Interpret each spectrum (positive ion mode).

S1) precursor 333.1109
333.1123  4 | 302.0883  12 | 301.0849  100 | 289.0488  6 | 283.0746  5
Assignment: Likely formula C21H16O4 ([M+H]+, ion C21H17O4+). Confidence 0.71. Retention time: 5.6 min.
Peaks: 333.1123 C21H17O4+ (precursor); 301.0849 C20H13O3+ (CH4O lost); 283.0746 C20H11O2+ (CH6O2 lost)

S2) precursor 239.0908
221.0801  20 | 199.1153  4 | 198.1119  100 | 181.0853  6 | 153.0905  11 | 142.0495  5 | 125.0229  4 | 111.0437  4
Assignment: Likely formula C12H14O5 ([M+H]+, ion C12H15O5+). Much of the strong signal is not assigned to this ion. Retention time: 5.4 min.

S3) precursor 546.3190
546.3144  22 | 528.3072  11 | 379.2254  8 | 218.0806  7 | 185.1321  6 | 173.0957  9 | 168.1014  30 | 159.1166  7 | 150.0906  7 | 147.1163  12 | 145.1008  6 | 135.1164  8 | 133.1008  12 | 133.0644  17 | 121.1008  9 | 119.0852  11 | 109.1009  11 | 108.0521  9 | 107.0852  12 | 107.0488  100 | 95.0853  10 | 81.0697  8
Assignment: Likely formula C34H43NO5 ([M+H]+, ion C34H44NO5+). Confidence 0.77. Retention time: 5.5 min.
Peaks: 546.3144 C34H44NO5+ (precursor); 379.2254 C25H31O3+; 218.0806 C12H12NO3+; 185.1321 C14H17+; 173.0957 C12H13O+; 168.1014 C9H14NO2+; 159.1166 C12H15+; 150.0906 C9H12NO+; 145.1008 C11H13+; 135.1164 C10H15+; 133.0644 C9H9O+; 119.0852 C9H11+; 109.1009 C8H13+; 107.0852 C8H11+; 107.0488 C7H7O+; 95.0853 C7H11+; 81.0697 C6H9+

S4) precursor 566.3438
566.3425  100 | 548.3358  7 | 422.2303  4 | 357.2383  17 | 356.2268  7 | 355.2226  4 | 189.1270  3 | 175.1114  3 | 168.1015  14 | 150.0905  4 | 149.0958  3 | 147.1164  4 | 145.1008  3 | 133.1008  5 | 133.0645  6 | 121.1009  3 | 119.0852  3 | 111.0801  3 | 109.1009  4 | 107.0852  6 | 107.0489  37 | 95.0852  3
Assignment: Ranked ion formulas (unconfirmed): C27H53NO9P+ (score 0.84, explains 95%). If right, neutral C27H52NO9P, [M+H]+. Assuming C27H53NO9P+: main product ions: 422.2303 C19H37NO7P+, 357.2383 C16H38O6P+, 355.2226 C16H36O6P+, 189.1270 C13H17O+, 175.1114 C12H15O+, 168.1015 C9H14NO2+, 150.0905 C9H12NO+, 149.0958 C10H13O+, 145.1008 C11H13+, 133.0645 C9H9O+, 119.0852 C9H11+, 111.0801 C7H11O+, 109.1009 C8H13+, 107.0852 C8H11+, 107.0489 C7H7O+, 95.0852 C7H11+. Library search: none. Retention time: 5.4 min.

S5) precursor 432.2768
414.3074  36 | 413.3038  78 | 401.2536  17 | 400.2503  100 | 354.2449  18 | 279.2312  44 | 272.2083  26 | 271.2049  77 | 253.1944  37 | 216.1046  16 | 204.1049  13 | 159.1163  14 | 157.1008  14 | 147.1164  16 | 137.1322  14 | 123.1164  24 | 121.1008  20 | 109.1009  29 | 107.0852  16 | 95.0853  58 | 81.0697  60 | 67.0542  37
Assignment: Likely formula C22H41NO5S ([M+H]+, ion C22H42NO5S+). Confidence 0.88. Retention time: 5.3 min.
Peaks: 400.2503 C21H38NO4S+ (CH4O lost); 354.2449 C20H36NO2S+ (C2H6O3 lost); 279.2312 C18H31O2+; 271.2049 C19H27O+; 253.1944 C19H25+; 216.1046 C10H18NO2S+; 204.1049 C9H18NO2S+; 159.1163 C12H15+; 157.1008 C12H13+; 137.1322 C10H17+; 123.1164 C9H15+; 109.1009 C8H13+; 107.0852 C8H11+; 95.0853 C7H11+; 81.0697 C6H9+; 67.0542 C5H7+

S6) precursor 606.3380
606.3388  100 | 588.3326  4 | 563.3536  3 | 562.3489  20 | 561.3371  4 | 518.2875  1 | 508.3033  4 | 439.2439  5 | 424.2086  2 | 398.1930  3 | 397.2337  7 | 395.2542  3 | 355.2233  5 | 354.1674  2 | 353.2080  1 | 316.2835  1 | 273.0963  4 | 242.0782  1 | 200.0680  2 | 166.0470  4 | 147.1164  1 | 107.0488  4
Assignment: Likely formula C34H49NO7 ([M+Na]+, ion C34H49NNaO7+). Confidence 0.85. Retention time: 5.6 min.
Peaks: 606.3388 C34H49NNaO7+ (precursor); 562.3489 C33H49NNaO5+ (CO2 lost); 439.2439 C25H36NaO5+; 424.2086 C23H31NNaO5+; 398.1930 C21H29NNaO5+; 397.2337 C23H34NaO4+; 395.2542 C24H36NaO3+; 355.2233 C21H32NaO3+; 354.1674 C19H25NNaO4+; 353.2080 C21H30NaO3+; 316.2835 C18H38NO3+; 273.0963 C12H17O7+; 242.0782 C12H13NNaO3+; 200.0680 C10H11NNaO2+; 166.0470 C6H9NNaO3+; 107.0488 C7H7O+

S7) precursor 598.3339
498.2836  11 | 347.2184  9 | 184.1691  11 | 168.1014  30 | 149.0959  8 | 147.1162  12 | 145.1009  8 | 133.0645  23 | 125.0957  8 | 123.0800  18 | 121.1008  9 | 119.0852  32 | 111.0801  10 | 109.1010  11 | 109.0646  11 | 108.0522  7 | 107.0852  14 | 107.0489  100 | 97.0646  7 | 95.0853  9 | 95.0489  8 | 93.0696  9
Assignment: Small ions: 149.0959 C10H13O+, 145.1009 C11H13+, 125.0957 C8H13O+, 123.0800 C8H11O+, 119.0852 C9H11+, 111.0801 C7H11O+, 109.1010 C8H13+, 109.0646 C7H9O+, 107.0852 C8H11+, 107.0489 C7H7O+, 97.0646 C6H9O+, 95.0853 C7H11+, 95.0489 C6H7O+, 93.0696 C7H9+. Ranked ion formulas (unconfirmed): C32H49NNaO8+ (score 0.18, explains 100%). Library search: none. Retention time: 5.5 min.

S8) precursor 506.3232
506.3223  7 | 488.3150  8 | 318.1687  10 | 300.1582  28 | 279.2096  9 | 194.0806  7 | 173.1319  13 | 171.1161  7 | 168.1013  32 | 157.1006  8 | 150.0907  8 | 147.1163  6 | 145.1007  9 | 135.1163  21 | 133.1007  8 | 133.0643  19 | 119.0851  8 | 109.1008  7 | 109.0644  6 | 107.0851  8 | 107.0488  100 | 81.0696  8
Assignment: Ranked ion formulas (unconfirmed): C32H44NO4+ (score 0.64, explains 100%). Assuming C32H44NO4+: fragment formulas: 488.3150 C32H42NO3+, 318.1687 C18H24NO4+, 300.1582 C18H22NO3+, 279.2096 C21H27+, 194.0806 C10H12NO3+, 173.1319 C13H17+, 171.1161 C13H15+, 168.1013 C9H14NO2+, 157.1006 C12H13+, 150.0907 C9H12NO+, 145.1007 C11H13+, 135.1163 C10H15+, 133.0643 C9H9O+, 119.0851 C9H11+, 109.1008 C8H13+, 109.0644 C7H9O+, 107.0851 C8H11+, 107.0488 C7H7O+, 81.0696 C6H9+. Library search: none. Retention time: 5.4 min.

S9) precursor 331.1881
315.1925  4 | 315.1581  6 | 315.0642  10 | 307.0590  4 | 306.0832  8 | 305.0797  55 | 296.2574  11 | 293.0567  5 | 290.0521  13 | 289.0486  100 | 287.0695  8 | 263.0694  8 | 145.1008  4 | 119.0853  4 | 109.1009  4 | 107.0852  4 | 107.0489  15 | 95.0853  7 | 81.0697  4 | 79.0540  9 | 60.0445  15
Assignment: Small ions: 107.0489 C7H7O+, 95.0853 C7H11+, 79.0540 C6H7+, 60.0445 C2H6NO+. No formula scored well. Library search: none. Retention time: 5.4 min.

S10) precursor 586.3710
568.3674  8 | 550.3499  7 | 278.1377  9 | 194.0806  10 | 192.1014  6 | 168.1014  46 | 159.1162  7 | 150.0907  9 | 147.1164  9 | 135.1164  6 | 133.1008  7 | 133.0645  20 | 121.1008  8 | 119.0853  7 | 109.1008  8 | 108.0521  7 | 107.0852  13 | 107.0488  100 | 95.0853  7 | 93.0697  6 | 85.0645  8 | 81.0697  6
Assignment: Ion formula probably C34H52NO7+. Confidence 0.63. Retention time: 5.5 min.
Peaks: 550.3499 C34H48NO5+ (2 H2O lost); 278.1377 C15H20NO4+; 194.0806 C10H12NO3+; 192.1014 C11H14NO2+; 168.1014 C9H14NO2+; 159.1162 C12H15+; 150.0907 C9H12NO+; 135.1164 C10H15+; 133.0645 C9H9O+; 119.0853 C9H11+; 109.1008 C8H13+; 107.0852 C8H11+; 107.0488 C7H7O+; 95.0853 C7H11+; 93.0697 C7H9+; 85.0645 C5H9O+; 81.0697 C6H9+

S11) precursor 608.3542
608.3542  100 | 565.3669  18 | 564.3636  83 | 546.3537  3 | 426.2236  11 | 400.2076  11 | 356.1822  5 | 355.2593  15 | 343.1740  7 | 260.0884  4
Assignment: Losses from the precursor: CO2 to 564.3636. Ranked ion formulas (unconfirmed): C34H51NNaO7+ (score 0.14, explains 80%). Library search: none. Retention time: 5.4 min.

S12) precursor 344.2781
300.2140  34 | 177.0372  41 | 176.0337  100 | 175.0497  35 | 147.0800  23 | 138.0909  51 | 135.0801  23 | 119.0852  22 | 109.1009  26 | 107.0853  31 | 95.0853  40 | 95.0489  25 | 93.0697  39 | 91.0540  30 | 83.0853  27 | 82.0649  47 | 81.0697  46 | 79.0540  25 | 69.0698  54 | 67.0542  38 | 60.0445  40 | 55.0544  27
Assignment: Composition C19H38NO4+; not identified further. Confidence 0.98. Retention time: 5.4 min.
Peaks: 147.0800 C10H11O+; 138.0909 C8H12NO+; 135.0801 C9H11O+; 119.0852 C9H11+; 109.1009 C8H13+; 107.0853 C8H11+; 95.0853 C7H11+; 95.0489 C6H7O+; 93.0697 C7H9+; 91.0540 C7H7+; 83.0853 C6H11+; 82.0649 C5H8N+; 81.0697 C6H9+; 79.0540 C6H7+; 69.0698 C5H9+; 67.0542 C5H7+; 60.0445 C2H6NO+; 55.0544 C4H7+

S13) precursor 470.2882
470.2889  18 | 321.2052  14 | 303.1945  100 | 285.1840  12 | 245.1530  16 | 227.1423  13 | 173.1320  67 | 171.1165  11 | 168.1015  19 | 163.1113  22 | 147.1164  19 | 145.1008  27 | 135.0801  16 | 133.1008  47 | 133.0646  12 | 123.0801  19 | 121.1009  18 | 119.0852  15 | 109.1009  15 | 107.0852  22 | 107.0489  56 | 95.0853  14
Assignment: Likely formula C28H39NO5 ([M+H]+, ion C28H40NO5+). Confidence 0.81. Retention time: 5.3 min.
Peaks: 470.2889 C28H40NO5+ (precursor); 321.2052 C19H29O4+; 303.1945 C19H27O3+; 285.1840 C19H25O2+; 245.1530 C16H21O2+; 227.1423 C16H19O+; 173.1320 C13H17+; 171.1165 C13H15+; 168.1015 C9H14NO2+; 163.1113 C11H15O+; 145.1008 C11H13+; 135.0801 C9H11O+; 133.0646 C9H9O+; 123.0801 C8H11O+; 119.0852 C9H11+; 109.1009 C8H13+; 107.0852 C8H11+; 107.0489 C7H7O+; 95.0853 C7H11+

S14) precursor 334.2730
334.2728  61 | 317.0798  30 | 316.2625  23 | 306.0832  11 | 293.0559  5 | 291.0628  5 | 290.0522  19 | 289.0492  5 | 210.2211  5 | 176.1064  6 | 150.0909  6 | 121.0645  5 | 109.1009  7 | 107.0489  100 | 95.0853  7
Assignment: Likely CCC(C)CC(C)C=CCCC(O)C(Cc1ccc(O)cc1)NC or a close isomer (C21H35NO2, [M+H]+). Class: Benzene and substituted derivatives. Confidence 0.78. Retention time: 5.3 min.
Peaks: 334.2728 C21H36NO2+ (precursor); 316.2625 C21H34NO+ (H2O lost); 210.2211 C14H28N+; 176.1064 C11H14NO+; 150.0909 C9H12NO+; 121.0645 C8H9O+; 109.1009 C8H13+; 107.0489 C7H7O+; 95.0853 C7H11+
Possible structures for C21H35NO2 [M+H]+ (probability): CCC(C)CC(C)C=CCCC(O)C(Cc1ccc(O)cc1)NC 78%; not listed 22%

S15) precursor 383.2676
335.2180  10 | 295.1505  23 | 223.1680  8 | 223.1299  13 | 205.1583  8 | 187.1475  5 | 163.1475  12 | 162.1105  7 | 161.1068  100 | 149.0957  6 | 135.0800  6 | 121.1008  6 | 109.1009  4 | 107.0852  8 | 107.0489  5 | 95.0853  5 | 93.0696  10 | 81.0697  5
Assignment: Small ions: 163.1475 C12H19+, 161.1068 C10H13N2+, 149.0957 C10H13O+, 135.0800 C9H11O+, 107.0852 C8H11+, 107.0489 C7H7O+, 95.0853 C7H11+, 93.0696 C7H9+. Ranked ion formulas (unconfirmed): C24H35N2O2+ (score 0.17, explains 77%). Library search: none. Retention time: 5.4 min.

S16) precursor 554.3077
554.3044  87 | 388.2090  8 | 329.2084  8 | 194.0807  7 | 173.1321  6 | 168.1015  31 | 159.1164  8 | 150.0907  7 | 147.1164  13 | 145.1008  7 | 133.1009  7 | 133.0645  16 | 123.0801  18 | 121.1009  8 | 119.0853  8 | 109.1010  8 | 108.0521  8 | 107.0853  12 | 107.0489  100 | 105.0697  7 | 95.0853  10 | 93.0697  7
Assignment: Small ions: 173.1321 C13H17+, 159.1164 C12H15+, 150.0907 C9H12NO+, 145.1008 C11H13+, 123.0801 C8H11O+, 119.0853 C9H11+, 109.1010 C8H13+, 107.0853 C8H11+, 107.0489 C7H7O+, 105.0697 C8H9+, 95.0853 C7H11+, 93.0697 C7H9+. Ranked ion formulas (unconfirmed): C30H45NNaO7+ (score 0.23, explains 96%). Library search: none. Retention time: 5.6 min.

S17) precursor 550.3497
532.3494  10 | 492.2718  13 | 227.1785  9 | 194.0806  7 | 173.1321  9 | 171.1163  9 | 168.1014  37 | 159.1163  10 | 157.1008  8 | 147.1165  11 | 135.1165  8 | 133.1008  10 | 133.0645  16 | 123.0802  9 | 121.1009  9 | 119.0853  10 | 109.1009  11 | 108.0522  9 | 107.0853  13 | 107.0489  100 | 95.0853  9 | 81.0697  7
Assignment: Small ions: 173.1321 C13H17+, 171.1163 C13H15+, 159.1163 C12H15+, 157.1008 C12H13+, 135.1165 C10H15+, 123.0802 C8H11O+, 119.0853 C9H11+, 109.1009 C8H13+, 107.0853 C8H11+, 107.0489 C7H7O+, 95.0853 C7H11+, 81.0697 C6H9+. Ranked ion formulas (unconfirmed): C27H53NO8P+ (score 0.22, explains 92%); C34H48NO5+ (score 0.17, explains 92%). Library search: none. Retention time: 5.5 min.

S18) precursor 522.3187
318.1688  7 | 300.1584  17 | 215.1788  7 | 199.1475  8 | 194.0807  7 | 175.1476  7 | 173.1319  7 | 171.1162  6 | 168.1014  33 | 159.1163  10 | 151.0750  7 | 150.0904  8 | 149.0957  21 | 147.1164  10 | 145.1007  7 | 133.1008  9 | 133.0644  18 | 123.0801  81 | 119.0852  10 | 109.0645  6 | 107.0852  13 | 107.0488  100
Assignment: Ion formula probably C30H45NNaO5+. This ion alone may not settle the call. Confidence 0.55. Retention time: 5.4 min.
Peaks: 318.1688 C18H24NO4+; 300.1584 C18H22NO3+; 215.1788 C16H23+; 199.1475 C15H19+; 194.0807 C10H12NO3+; 175.1476 C13H19+; 173.1319 C13H17+; 171.1162 C13H15+; 168.1014 C9H14NO2+; 159.1163 C12H15+; 151.0750 C9H11O2+; 150.0904 C9H12NO+; 149.0957 C10H13O+; 145.1007 C11H13+; 133.0644 C9H9O+; 123.0801 C8H11O+; 119.0852 C9H11+; 109.0645 C7H9O+; 107.0852 C8H11+; 107.0488 C7H7O+

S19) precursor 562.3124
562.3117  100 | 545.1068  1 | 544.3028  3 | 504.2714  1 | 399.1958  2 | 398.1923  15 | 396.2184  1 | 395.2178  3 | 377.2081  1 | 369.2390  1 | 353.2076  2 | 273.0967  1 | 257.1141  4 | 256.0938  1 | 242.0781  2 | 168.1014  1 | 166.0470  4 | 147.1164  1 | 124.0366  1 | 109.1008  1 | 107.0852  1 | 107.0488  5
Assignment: Losses from the precursor: H2O to 544.3028. Ranked ion formulas (unconfirmed): C27H49NO9P+ (score 0.85, explains 89%); C32H45NNaO6+ (score 0.14, explains 89%). If right, neutral C27H48NO9P, [M+H]+. Assuming C27H49NO9P+: fragment formulas: 544.3028 C27H47NO8P+, 504.2714 C24H43NO8P+, 398.1923 C16H33NO8P+, 395.2178 C18H36O7P+, 377.2081 C18H34O6P+, 369.2390 C17H38O6P+, 353.2076 C16H34O6P+, 257.1141 C9H22O6P+, 256.0938 C8H19NO6P+, 242.0781 C7H17NO6P+, 168.1014 C9H14NO2+, 109.1008 C8H13+, 107.0852 C8H11+, 107.0488 C7H7O+. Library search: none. Retention time: 5.3 min.

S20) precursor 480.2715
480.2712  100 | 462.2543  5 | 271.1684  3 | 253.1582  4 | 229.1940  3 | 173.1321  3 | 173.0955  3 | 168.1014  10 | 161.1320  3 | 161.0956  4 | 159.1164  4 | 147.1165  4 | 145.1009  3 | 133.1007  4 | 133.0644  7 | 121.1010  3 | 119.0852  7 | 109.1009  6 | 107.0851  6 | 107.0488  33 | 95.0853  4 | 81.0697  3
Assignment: Ion formula probably C29H38NO5+. A better scan would help confirm this. Confidence 0.78. Retention time: 5.3 min.
Peaks: 480.2712 C29H38NO5+ (precursor); 271.1684 C18H23O2+; 253.1582 C18H21O+; 229.1940 C17H25+; 173.1321 C13H17+; 173.0955 C12H13O+; 168.1014 C9H14NO2+; 161.1320 C12H17+; 161.0956 C11H13O+; 159.1164 C12H15+; 145.1009 C11H13+; 133.0644 C9H9O+; 119.0852 C9H11+; 109.1009 C8H13+; 107.0851 C8H11+; 107.0488 C7H7O+; 95.0853 C7H11+; 81.0697 C6H9+

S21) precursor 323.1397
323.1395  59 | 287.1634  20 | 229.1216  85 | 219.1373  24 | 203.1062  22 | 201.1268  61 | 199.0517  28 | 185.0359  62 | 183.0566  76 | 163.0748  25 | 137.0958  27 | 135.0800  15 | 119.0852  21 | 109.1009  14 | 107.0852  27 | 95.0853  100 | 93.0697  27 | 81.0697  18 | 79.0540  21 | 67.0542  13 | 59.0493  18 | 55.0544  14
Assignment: Losses from the precursor: HCl to 287.1634. Small ions: 137.0958 C9H13O+, 135.0800 C9H11O+, 119.0852 C9H11+, 109.1009 C8H13+, 107.0852 C8H11+, 95.0853 C7H11+, 93.0697 C7H9+, 81.0697 C6H9+, 79.0540 C6H7+, 67.0542 C5H7+, 59.0493 C3H7O+, 55.0544 C4H7+. Ranked ion formulas (unconfirmed): C17H24O4P+ (score 0.23, explains 96%). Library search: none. Retention time: 5.4 min.

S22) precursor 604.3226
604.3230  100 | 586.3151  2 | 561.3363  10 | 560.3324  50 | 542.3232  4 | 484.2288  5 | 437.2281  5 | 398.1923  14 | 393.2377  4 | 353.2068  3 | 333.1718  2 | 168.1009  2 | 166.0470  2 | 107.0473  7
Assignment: Ion formula probably C34H47NNaO7+. Confidence 0.82. Retention time: 5.4 min.
Peaks: 604.3230 C34H47NNaO7+ (precursor); 560.3324 C33H47NNaO5+ (CO2 lost); 542.3232 C33H45NNaO4+ (CH2O3 lost); 484.2288 C25H35NNaO7+; 437.2281 C25H34NaO5+; 398.1923 C21H29NNaO5+; 393.2377 C24H34NaO3+; 353.2068 C21H30NaO3+; 168.1009 C9H14NO2+; 166.0470 C6H9NNaO3+; 107.0473 C5H8NaO+

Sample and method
Sample origin: Alternaria
MS platform: Q Exactive
Preparation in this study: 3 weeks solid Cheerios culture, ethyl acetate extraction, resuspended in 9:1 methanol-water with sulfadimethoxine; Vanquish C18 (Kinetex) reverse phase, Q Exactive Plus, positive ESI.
Extract: ethyl acetate
Material: fungal culture extract
Method: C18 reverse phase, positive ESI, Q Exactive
Time: 3 weeks
Title: Chemical and Genetic Fungal Diversity
Accession: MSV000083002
